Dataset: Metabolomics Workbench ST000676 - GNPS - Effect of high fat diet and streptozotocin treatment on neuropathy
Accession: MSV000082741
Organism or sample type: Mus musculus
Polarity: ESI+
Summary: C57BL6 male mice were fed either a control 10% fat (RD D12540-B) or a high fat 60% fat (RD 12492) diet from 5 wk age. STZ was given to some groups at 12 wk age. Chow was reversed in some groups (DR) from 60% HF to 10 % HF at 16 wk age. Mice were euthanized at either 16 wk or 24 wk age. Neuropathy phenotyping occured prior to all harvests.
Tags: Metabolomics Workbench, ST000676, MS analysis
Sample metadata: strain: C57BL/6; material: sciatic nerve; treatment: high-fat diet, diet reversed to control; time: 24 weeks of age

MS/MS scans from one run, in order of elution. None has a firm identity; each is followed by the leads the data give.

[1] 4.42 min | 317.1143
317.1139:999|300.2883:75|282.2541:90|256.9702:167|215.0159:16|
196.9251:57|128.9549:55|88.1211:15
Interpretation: Tentative composition C16H22KO4+. This ion alone may not settle the call.

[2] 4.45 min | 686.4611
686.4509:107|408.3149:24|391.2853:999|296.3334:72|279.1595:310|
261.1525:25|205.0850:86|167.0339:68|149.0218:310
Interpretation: Tentative composition C40H64NO8+. This ion alone may not settle the call.
Fragment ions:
- 167.0339 = C8H7O4+
- 205.0850 = C12H13O3+
- 279.1595 = C16H23O4+
- 391.2853 = C24H39O4+

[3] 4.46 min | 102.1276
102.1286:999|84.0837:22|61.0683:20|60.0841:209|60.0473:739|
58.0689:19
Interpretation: Tentative composition C6H16N+.

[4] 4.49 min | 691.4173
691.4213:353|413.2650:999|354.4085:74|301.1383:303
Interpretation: Tentative composition C40H60NaO8+. A better scan would help confirm this.
Fragment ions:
- 413.2650 = C24H38NaO4+
- 691.4213 = precursor

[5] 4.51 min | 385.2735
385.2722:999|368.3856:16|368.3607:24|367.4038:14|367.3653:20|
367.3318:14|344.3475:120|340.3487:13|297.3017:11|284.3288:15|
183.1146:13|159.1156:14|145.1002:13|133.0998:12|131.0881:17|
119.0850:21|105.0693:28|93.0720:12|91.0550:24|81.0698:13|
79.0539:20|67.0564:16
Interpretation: Tentative composition C25H37O3+. A better scan would help confirm this.

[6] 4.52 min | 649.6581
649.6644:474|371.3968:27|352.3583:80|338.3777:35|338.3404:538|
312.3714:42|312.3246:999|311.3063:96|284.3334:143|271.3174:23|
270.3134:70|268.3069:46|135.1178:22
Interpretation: Tentative composition C42H85N2O2+.
Fragment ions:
- 311.3063 = C19H39N2O+
- 312.3246 = C20H42NO+
- 338.3404 = C22H44NO+
- 352.3583 = C23H46NO+
- 649.6644 = precursor

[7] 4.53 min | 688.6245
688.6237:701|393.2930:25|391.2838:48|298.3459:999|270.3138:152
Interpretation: Formula candidates: C44H82NO4+ (score 0.71, explains 92%). Assuming C44H82NO4+: fragment formulas: 391.2838 C24H39O4+, 298.3459 C20H44N+, 270.3138 C18H40N+. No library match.

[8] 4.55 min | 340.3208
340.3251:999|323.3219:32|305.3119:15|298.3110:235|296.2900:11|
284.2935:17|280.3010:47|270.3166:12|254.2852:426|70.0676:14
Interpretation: Losses from the precursor: C2H2O to 298.3110, C2H4O2 to 280.3010. Formula candidates: C21H42NO2+ (score 0.86, explains 68%). If right, neutral C21H41NO2, [M+H]+. Assuming C21H42NO2+: assigned ions: 298.3110 C19H40NO+, 284.2935 C18H38NO+, 280.3010 C19H38N+, 254.2852 C17H36N+. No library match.

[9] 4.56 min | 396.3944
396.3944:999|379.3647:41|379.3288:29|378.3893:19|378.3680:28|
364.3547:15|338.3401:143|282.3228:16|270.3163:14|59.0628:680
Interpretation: Ion formula C24H50N3O+; adduct and structure open. This ion alone may not settle the call.

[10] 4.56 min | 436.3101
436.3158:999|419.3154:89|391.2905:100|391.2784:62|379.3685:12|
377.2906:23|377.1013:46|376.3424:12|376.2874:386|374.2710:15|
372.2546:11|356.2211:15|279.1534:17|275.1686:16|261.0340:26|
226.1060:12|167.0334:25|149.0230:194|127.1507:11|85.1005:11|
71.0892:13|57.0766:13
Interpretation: Losses from the precursor: C2H4O2 to 376.2874. Formula candidates: C22H46NO5S+ (score 0.08, explains 46%). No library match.

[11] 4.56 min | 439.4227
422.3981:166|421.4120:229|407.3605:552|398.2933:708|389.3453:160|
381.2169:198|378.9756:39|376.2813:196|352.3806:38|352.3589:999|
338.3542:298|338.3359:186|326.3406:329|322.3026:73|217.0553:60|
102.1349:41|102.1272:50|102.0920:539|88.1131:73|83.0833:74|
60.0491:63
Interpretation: Losses from the precursor: H2O to 421.4120. Small ions: 102.0920 C5H12NO+. No formula scored well. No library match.

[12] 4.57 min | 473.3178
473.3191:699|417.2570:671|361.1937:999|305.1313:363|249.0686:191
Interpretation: Tentative composition C29H46O3P+.
Fragment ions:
- 305.1313 = C17H22O3P+
- 361.1937 = C21H30O3P+
- 417.2570 = C25H38O3P+ (loss of C4H8)
- 473.3191 = precursor
Candidates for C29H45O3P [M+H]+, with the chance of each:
- 0.30 CC(C)(C)c1ccc(OP(C)(=O)Oc2ccc(C(C)(C)C)cc2C(C)(C)C)c(C(C)(C)C)c1
- 0.11 bis(2,4-ditert-butylphenyl) methyl phosphite, COP(Oc1ccc(C(C)(C)C)cc1C(C)(C)C)Oc1ccc(C(C)(C)C)cc1C(C)(C)C
- 0.04 Cc1cc(C(C)(C)C)c(OP(O)Oc2ccc(C(C)(C)C)cc2C(C)(C)C)c(C(C)(C)C)c1
- 0.03 Cc1cc(C(C)(C)C)cc(C(C)(C)C)c1OP(O)Oc1ccc(C(C)(C)C)cc1C(C)(C)C
- 0.52 something else

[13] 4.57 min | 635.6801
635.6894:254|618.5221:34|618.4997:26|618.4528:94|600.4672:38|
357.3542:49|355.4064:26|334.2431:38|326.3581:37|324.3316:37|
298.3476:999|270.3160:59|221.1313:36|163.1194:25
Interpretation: Formula candidates: C42H87N2O+ (score 0.26, explains 38%). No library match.

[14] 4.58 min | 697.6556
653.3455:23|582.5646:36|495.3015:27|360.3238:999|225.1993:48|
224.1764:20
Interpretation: Tentative composition C44H86N2NaO2+. This ion alone may not settle the call.

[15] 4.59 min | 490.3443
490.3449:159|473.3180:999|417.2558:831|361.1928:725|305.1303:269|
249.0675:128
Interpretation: Tentative composition C29H49NO3P+.
Fragment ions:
- 249.0675 = C13H14O3P+
- 305.1303 = C17H22O3P+
- 361.1928 = C21H30O3P+
- 417.2558 = C25H38O3P+ (loss of C4H11N)
- 473.3180 = C29H46O3P+ (loss of NH3)
- 490.3449 = precursor
Candidates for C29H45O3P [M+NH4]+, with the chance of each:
- 0.30 bis(2,4-ditert-butylphenyl) methyl phosphite, COP(Oc1ccc(C(C)(C)C)cc1C(C)(C)C)Oc1ccc(C(C)(C)C)cc1C(C)(C)C
- 0.11 CC(C)(C)c1ccc(OP(C)(=O)Oc2ccc(C(C)(C)C)cc2C(C)(C)C)c(C(C)(C)C)c1
- 0.59 something else
